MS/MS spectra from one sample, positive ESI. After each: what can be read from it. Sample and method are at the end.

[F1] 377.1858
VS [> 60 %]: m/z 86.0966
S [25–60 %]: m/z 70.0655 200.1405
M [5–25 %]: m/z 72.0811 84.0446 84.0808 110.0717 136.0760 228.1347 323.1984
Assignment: Tentatively Ile-Asn-Met, CCC(C)C(N)C(=O)NC(CC(N)=O)C(=O)NC(CCSC)C(=O)O or a related isomer (C15H28N4O5S, [M+H]+). Estimated probability 0.51. RT = 2.0 min.
Peak assignments: m/z 70.0655 C4H8N+ | m/z 72.0811 C4H10N+ | m/z 84.0446 C4H6NO+ | m/z 84.0808 C5H10N+ | m/z 86.0966 C5H12N+ | m/z 110.0717 C5H8N3+ | m/z 136.0760 C8H10NO+ | m/z 228.1347 C10H18N3O3+ (loss of C5H11NO2S)

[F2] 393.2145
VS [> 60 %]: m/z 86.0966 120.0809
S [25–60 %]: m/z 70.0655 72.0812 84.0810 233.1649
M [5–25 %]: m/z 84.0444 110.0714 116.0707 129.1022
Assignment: Tentatively Leu-Phe-Asn, CC(C)CC(N)C(=O)NC(Cc1ccccc1)C(=O)NC(CC(N)=O)C(=O)O or a related isomer (C19H28N4O5, [M+H]+). Estimated probability 0.52. RT = 2.0 min.
Peak assignments: m/z 70.0655 C4H8N+ | m/z 72.0812 C4H10N+ | m/z 84.0444 C4H6NO+ | m/z 84.0810 C5H10N+ | m/z 86.0966 C5H12N+ | m/z 110.0714 C5H8N3+ | m/z 116.0707 C5H10NO2+ | m/z 120.0809 C8H10N+ | m/z 129.1022 C6H13N2O+ | m/z 233.1649 C14H21N2O+ (loss of C5H8N2O4)

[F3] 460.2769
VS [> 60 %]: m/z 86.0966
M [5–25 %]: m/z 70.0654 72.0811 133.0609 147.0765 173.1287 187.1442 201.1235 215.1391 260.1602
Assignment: Likely formula C20H37N5O7 ([M+H]+, ion C20H38N5O7+). This scan alone may not settle the call. Estimated probability 0.92. RT = 2.3 min.
Peak assignments: m/z 70.0654 C4H8N+ | m/z 72.0811 C4H10N+ | m/z 86.0966 C5H12N+ | m/z 133.0609 C4H9N2O3+ | m/z 147.0765 C5H11N2O3+ | m/z 173.1287 C8H17N2O2+ | m/z 187.1442 C9H19N2O2+ | m/z 201.1235 C9H17N2O3+ | m/z 215.1391 C10H19N2O3+ | m/z 260.1602 C11H22N3O4+

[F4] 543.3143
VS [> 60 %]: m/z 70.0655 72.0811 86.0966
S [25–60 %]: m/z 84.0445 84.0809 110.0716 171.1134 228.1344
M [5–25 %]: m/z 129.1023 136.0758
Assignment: Likely formula C24H42N6O8 ([M+H]+, ion C24H43N6O8+). Estimated probability 0.71. RT = 2.3 min.
Peak assignments: m/z 70.0655 C4H8N+ | m/z 72.0811 C4H10N+ | m/z 84.0445 C4H6NO+ | m/z 84.0809 C5H10N+ | m/z 86.0966 C5H12N+ | m/z 110.0716 C5H8N3+ | m/z 129.1023 C6H13N2O+ | m/z 136.0758 C8H10NO+ | m/z 171.1134 C8H15N2O2+ | m/z 228.1344 C10H18N3O3+

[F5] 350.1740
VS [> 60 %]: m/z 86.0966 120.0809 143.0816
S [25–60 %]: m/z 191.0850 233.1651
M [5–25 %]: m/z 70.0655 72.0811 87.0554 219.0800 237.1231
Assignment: Likely formula C14H27N3O5S ([M+H]+, ion C14H28N3O5S+). Class: Carboxylic acids and derivatives. Estimated probability 0.91. RT = 2.3 min.
Peak assignments: m/z 70.0655 C4H8N+ | m/z 72.0811 C4H10N+ | m/z 86.0966 C5H12N+ | m/z 87.0554 C3H7N2O+ | m/z 120.0809 C8H10N+ | m/z 143.0816 C6H11N2O2+ | m/z 191.0850 C7H15N2O2S+ (loss of C7H13NO3) | m/z 219.0800 C8H15N2O3S+ (loss of C6H13NO2) | m/z 237.1231 C12H17N2O3+ (loss of C2H11NO2S)
Possible structures for C14H27N3O5S [M+H]+ (probability): Ser-Met-Leu, CSCCC(NC(=O)C(N)CO)C(=O)NC(CC(C)C)C(=O)O 20% | Ser-Met-Ile, CCC(C)C(NC(=O)C(CCSC)NC(=O)C(N)CO)C(=O)O 10% | none of these 70%

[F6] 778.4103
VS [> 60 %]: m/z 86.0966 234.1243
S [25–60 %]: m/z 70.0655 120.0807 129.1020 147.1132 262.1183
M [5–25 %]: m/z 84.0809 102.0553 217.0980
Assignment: Likely formula C35H55N9O11 ([M+H]+, ion C35H56N9O11+). Estimated probability 0.74. RT = 2.4 min.
Peak assignments: m/z 70.0655 C4H8N+ | m/z 84.0809 C5H10N+ | m/z 86.0966 C5H12N+ | m/z 102.0553 C4H8NO2+ | m/z 120.0807 C8H10N+ | m/z 129.1020 C6H13N2O+ | m/z 147.1132 C6H15N2O2+ | m/z 217.0980 C12H13N2O2+ | m/z 234.1243 C12H16N3O2+ | m/z 262.1183 C13H16N3O3+

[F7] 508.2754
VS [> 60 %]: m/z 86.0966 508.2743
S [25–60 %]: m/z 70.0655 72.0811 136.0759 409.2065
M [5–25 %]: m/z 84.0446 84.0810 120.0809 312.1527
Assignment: Likely formula C24H37N5O7 ([M+H]+, ion C24H38N5O7+). This scan alone may not settle the call. Estimated probability 0.88. RT = 2.4 min.
Peak assignments: m/z 70.0655 C4H8N+ | m/z 72.0811 C4H10N+ | m/z 84.0446 C4H6NO+ | m/z 84.0810 C5H10N+ | m/z 86.0966 C5H12N+ | m/z 120.0809 C8H10N+ | m/z 136.0759 C8H10NO+ | m/z 312.1527 C9H22N5O7+ (loss of C15H16) | m/z 409.2065 C19H29N4O6+ (loss of C5H9NO) | m/z 508.2743 C24H38N5O7+ (precursor)

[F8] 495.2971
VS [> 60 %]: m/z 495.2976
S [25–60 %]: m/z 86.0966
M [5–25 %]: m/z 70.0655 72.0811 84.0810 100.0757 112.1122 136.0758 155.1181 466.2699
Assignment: Likely formula C28H38N4O4 ([M+H]+, ion C28H39N4O4+). Estimated probability 0.80. RT = 2.4 min.
Peak assignments: m/z 70.0655 C4H8N+ | m/z 72.0811 C4H10N+ | m/z 84.0810 C5H10N+ | m/z 86.0966 C5H12N+ | m/z 100.0757 C5H10NO+ | m/z 112.1122 C7H14N+ | m/z 136.0758 C8H10NO+ | m/z 155.1181 C8H15N2O+ | m/z 466.2699 C27H36N3O4+ (loss of CH3N) | m/z 495.2976 C28H39N4O4+ (precursor)
Possible structures for C28H38N4O4 [M+H]+ (probability): O=C1CC2NCCCNCCCCN(CCCN1)C(=O)CCc1ccc(O)c(c1)Oc1ccc2cc1 (in silico) 17% | none of these 83%

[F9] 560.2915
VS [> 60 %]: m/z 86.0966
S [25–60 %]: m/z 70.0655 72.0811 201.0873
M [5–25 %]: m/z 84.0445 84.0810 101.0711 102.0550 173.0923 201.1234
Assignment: Best ion formula, uncertain: C24H42N5O10+. This scan alone may not settle the call. Estimated probability 0.73. RT = 2.5 min.
Peak assignments: m/z 70.0655 C4H8N+ | m/z 72.0811 C4H10N+ | m/z 84.0445 C4H6NO+ | m/z 84.0810 C5H10N+ | m/z 86.0966 C5H12N+ | m/z 101.0711 C4H9N2O+ | m/z 102.0550 C4H8NO2+ | m/z 173.0923 C7H13N2O3+ | m/z 201.0873 C8H13N2O4+ | m/z 201.1234 C9H17N2O3+

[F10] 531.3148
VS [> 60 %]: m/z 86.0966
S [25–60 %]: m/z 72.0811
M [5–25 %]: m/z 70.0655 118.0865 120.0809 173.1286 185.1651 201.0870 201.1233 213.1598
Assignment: Best ion formula, uncertain: C23H43N6O8+. This scan alone may not settle the call. Estimated probability 0.71. RT = 2.6 min.
Peak assignments: m/z 70.0655 C4H8N+ | m/z 72.0811 C4H10N+ | m/z 86.0966 C5H12N+ | m/z 118.0865 C5H12NO2+ | m/z 120.0809 C8H10N+ | m/z 173.1286 C8H17N2O2+ | m/z 185.1651 C10H21N2O+ | m/z 201.0870 C8H13N2O4+ | m/z 201.1233 C9H17N2O3+ | m/z 213.1598 C11H21N2O2+

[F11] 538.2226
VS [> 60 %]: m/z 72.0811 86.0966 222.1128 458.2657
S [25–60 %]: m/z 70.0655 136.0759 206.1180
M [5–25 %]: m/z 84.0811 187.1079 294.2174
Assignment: Best ion formula, uncertain: C25H36N3O8S+. Estimated probability 0.65. RT = 2.6 min.
Peak assignments: m/z 70.0655 C4H8N+ | m/z 72.0811 C4H10N+ | m/z 84.0811 C5H10N+ | m/z 86.0966 C5H12N+ | m/z 136.0759 C8H10NO+ | m/z 187.1079 C8H15N2O3+ | m/z 206.1180 C12H16NO2+ | m/z 222.1128 C12H16NO3+ | m/z 294.2174 C16H28N3O2+ | m/z 458.2657 C25H36N3O5+ (loss of SO3)

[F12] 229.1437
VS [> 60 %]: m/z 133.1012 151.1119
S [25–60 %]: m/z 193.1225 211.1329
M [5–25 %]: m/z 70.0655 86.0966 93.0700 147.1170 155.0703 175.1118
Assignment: Mass differences fit H2O to 211.1329, 2 H2O to 193.1225, 3 H2O to 175.1118. Fragments with one fitting formula: 151.1119 C10H15O+, 93.0700 C7H9+, 86.0966 C5H12N+, 70.0655 C4H8N+. RT = 2.7 min

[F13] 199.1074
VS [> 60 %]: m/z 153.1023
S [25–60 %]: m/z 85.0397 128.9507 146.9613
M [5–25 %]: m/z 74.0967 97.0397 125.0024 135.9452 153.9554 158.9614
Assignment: Likely formula C9H14N2O3 ([M+H]+, ion C9H15N2O3+). Much of the strong signal is not assigned to this ion. RT = 2.8 min

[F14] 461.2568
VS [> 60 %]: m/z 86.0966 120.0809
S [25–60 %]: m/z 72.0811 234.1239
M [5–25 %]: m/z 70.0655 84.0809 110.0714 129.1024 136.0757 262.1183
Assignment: Fragments with one fitting formula: 129.1024 C6H13N2O+, 120.0809 C8H10N+, 86.0966 C5H12N+, 84.0809 C5H10N+, 72.0811 C4H10N+, 70.0655 C4H8N+. Possible markers: 120.0809 (phenylalanine immonium), 86.0966 (leucine or isoleucine immonium), 70.0655 (proline immonium). RT = 2.8 min

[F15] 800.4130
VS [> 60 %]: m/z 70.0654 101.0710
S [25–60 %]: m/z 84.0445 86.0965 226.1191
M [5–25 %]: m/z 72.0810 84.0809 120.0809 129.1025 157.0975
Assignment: Likely formula C34H57N9O13 ([M+H]+, ion C34H58N9O13+). Estimated probability 0.76. RT = 2.9 min.
Peak assignments: m/z 70.0654 C4H8N+ | m/z 72.0810 C4H10N+ | m/z 84.0445 C4H6NO+ | m/z 84.0809 C5H10N+ | m/z 86.0965 C5H12N+ | m/z 101.0710 C4H9N2O+ | m/z 120.0809 C8H10N+ | m/z 129.1025 C6H13N2O+ | m/z 157.0975 C7H13N2O2+ | m/z 226.1191 C10H16N3O3+
